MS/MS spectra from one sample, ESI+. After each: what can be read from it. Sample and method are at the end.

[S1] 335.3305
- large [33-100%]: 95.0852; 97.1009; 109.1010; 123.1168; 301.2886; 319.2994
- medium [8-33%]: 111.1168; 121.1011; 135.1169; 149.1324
Small ions: 109.1010 C8H13+, 97.1009 C7H13+, 95.0852 C7H11+. Retention time: 1884 s.

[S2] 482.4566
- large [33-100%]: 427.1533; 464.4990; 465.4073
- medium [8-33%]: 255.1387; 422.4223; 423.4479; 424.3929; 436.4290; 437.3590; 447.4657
Ion formula probably C30H60NO3+. This ion alone may not settle the call. Some main peaks are unassigned, so the spectrum may be mixed. Retention time: 1917 s.

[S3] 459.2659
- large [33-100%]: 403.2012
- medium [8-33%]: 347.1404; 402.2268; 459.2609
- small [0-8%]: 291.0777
Assigned ions: 403.2012 C23H32O4P+, 347.1404 C19H24O4P+. Ion formula probably C27H40O4P+. Retention time: 1730 s.

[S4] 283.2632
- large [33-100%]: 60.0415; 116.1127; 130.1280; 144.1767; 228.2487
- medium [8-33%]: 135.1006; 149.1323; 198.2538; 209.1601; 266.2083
Ion formula probably C18H35O2+. This scan alone may not settle the call. Some main peaks are unassigned, so the spectrum may be mixed. Retention time: 1726 s.

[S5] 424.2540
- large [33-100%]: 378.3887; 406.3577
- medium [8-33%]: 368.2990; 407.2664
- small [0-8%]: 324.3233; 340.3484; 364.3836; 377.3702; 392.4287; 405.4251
Ion formula probably C20H42NO4S2+. This ion alone may not settle the call. Some main peaks are unassigned, so the spectrum may be mixed. Retention time: 1959 s.

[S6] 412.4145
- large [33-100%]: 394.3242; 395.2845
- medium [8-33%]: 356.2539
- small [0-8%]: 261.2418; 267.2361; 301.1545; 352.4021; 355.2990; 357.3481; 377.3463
Ion formula probably C26H54NO2+. Some main peaks are unassigned, so the spectrum may be mixed. Retention time: 1781 s.

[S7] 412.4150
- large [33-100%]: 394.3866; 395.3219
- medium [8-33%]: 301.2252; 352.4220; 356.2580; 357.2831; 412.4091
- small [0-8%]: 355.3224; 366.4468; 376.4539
Ion formula probably C26H54NO2+. This scan alone may not settle the call. Some main peaks are unassigned, so the spectrum may be mixed. Retention time: 1849 s.

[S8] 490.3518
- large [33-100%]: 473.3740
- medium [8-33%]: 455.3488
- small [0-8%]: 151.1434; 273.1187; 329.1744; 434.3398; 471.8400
Ion formula probably C29H48NO5+. This scan alone may not settle the call. Some main peaks are unassigned, so the spectrum may be mixed. Retention time: 1970 s.

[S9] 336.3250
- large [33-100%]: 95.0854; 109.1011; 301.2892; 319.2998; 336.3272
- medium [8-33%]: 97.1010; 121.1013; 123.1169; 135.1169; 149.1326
Fragments: 319.2998 C22H39O+, 301.2892 C22H37+, 109.1011 C8H13+, 95.0854 C7H11+. A weak lead: FA 22:2 amide, C22H41NO, [M+H]+. Retention time: 1951 s.

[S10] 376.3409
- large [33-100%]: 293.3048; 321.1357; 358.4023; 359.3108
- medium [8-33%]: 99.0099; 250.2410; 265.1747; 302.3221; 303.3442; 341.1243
Ion formula probably C21H46NO4+. This ion alone may not settle the call. Retention time: 1803 s.

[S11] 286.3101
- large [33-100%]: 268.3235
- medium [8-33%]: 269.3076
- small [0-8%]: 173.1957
The ion is C18H40NO+. This scan alone may not settle the call. Retention time: 1929 s.

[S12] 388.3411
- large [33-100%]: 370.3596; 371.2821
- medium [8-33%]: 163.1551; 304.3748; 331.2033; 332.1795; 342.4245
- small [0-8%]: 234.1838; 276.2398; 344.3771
Ion formula probably C22H46NO4+. This scan alone may not settle the call. Some main peaks are unassigned, so the spectrum may be mixed. Retention time: 1883 s.

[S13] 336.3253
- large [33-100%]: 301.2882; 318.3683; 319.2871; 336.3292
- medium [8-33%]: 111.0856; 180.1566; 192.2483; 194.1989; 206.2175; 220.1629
Mass differences fit H2O + NH3 to 301.2882. Retention time: 1815 s.

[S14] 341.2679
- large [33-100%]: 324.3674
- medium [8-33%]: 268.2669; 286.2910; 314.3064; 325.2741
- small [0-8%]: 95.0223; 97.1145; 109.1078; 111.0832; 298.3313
The ion is C20H37O4+. This scan alone may not settle the call. Some main peaks are unassigned, so the spectrum may be mixed. Retention time: 1741 s.

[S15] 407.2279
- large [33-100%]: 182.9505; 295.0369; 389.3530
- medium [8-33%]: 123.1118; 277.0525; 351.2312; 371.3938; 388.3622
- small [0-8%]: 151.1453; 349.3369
Ion formula probably C20H39O4S2+. This scan alone may not settle the call. Some main peaks are unassigned, so the spectrum may be mixed. Retention time: 1759 s.

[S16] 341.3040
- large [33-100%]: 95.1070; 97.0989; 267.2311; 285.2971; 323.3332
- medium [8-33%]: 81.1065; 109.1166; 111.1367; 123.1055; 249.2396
Ion formula probably C21H41O3+. Some main peaks are unassigned, so the spectrum may be mixed. Retention time: 1763 s.

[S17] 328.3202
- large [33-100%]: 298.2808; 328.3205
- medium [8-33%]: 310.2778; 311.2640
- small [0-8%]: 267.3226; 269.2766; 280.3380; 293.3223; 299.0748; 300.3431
Ion formula probably C20H42NO2+. Some main peaks are unassigned, so the spectrum may be mixed. Retention time: 1931 s.

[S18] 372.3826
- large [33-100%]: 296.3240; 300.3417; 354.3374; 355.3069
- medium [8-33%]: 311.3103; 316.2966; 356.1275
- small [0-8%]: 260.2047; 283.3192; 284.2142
The ion is C23H50NO2+. This scan alone may not settle the call. Retention time: 1786 s.

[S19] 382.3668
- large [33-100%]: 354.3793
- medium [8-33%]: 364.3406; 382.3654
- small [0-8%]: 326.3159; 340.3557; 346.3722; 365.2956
The ion is C24H48NO2+. This scan alone may not settle the call. Some main peaks are unassigned, so the spectrum may be mixed. Retention time: 1731 s.

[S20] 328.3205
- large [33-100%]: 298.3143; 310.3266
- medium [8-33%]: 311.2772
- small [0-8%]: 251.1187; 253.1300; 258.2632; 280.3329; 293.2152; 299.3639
Ion formula probably C20H42NO2+. This scan alone may not settle the call. Retention time: 1864 s.

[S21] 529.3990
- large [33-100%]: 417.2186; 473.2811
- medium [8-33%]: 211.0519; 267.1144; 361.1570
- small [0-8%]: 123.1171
Ion formula probably C32H53N2O4+. This ion alone may not settle the call. Some main peaks are unassigned, so the spectrum may be mixed. Retention time: 1744 s.

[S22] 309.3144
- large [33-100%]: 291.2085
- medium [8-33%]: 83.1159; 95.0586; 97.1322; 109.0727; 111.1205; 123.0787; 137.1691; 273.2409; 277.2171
The ion is C21H41O+. This scan alone may not settle the call. Some main peaks are unassigned, so the spectrum may be mixed. Retention time: 1976 s.

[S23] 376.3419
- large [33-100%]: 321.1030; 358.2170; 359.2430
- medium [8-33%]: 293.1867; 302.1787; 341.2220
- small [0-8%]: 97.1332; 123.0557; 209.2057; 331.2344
Ion formula probably C21H46NO4+. This ion alone may not settle the call. Retention time: 1878 s.

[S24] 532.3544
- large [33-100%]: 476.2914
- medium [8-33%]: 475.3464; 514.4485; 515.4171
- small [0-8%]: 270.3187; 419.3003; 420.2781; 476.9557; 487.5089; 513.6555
Ion formula probably C31H51NO4P+. This ion alone may not settle the call. Retention time: 1942 s.

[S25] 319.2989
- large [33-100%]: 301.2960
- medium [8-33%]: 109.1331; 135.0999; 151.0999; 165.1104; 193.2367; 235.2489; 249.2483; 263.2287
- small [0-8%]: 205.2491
The ion is C22H39O+. This scan alone may not settle the call. Some main peaks are unassigned, so the spectrum may be mixed. Retention time: 1967 s.

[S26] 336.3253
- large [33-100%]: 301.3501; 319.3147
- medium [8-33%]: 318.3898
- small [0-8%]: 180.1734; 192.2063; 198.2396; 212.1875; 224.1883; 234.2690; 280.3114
Ion formula probably C22H42NO+. This scan alone may not settle the call. Some main peaks are unassigned, so the spectrum may be mixed. Retention time: 1754 s.

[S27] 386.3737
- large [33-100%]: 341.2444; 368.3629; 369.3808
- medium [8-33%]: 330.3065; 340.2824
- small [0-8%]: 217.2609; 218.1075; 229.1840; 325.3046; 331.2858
Ion formula probably C22H48N3O2+. Retention time: 1732 s.

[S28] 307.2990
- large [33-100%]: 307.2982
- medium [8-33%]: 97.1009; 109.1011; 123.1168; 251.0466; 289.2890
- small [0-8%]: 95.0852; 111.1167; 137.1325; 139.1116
Peaks explained: 289.2890 C21H37+, 123.1168 C9H15+, 109.1011 C8H13+, 97.1009 C7H13+. The ion is C21H39O+. Retention time: 1788 s.

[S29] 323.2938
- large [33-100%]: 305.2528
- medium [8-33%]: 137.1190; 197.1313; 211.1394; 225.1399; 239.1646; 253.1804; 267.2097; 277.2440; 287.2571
The ion is C21H39O2+. This scan alone may not settle the call. Some main peaks are unassigned, so the spectrum may be mixed. Retention time: 1744 s.

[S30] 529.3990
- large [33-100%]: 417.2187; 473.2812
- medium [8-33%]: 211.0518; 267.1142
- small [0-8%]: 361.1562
Ion formula probably C32H53N2O4+. This ion alone may not settle the call. Some main peaks are unassigned, so the spectrum may be mixed. Retention time: 1869 s.

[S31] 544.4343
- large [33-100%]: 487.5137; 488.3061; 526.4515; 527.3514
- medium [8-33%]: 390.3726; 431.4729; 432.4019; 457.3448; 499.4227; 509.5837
Ion formula probably C34H58NO4+. This scan alone may not settle the call. Some main peaks are unassigned, so the spectrum may be mixed. Retention time: 1795 s.

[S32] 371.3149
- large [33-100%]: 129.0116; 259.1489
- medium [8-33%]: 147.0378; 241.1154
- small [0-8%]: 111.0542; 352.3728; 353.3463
The ion is C22H43O4+. This scan alone may not settle the call. Some main peaks are unassigned, so the spectrum may be mixed. Retention time: 1871 s.

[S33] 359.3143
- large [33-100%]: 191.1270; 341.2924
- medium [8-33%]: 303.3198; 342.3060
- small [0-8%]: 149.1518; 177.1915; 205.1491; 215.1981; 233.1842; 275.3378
Ion formula probably C21H43O4+. This scan alone may not settle the call. Retention time: 1801 s.

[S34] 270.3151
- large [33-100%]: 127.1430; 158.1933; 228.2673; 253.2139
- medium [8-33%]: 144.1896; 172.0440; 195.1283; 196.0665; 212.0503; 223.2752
Ion formula probably C18H40N+. Some main peaks are unassigned, so the spectrum may be mixed. Retention time: 1914 s.

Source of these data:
Organism or sample type: Homo sapiens
MS platform: LTQ Orbitrap Velos
Sample: extract: MPLEx chloroform phase (lipids); time: 24 h; material: primary human microvascular endothelial cells; method: lipidomics, positive mode, HSS T3 column, LTQ Orbitrap Velos; treatment: icMERS-CoV infection
Project: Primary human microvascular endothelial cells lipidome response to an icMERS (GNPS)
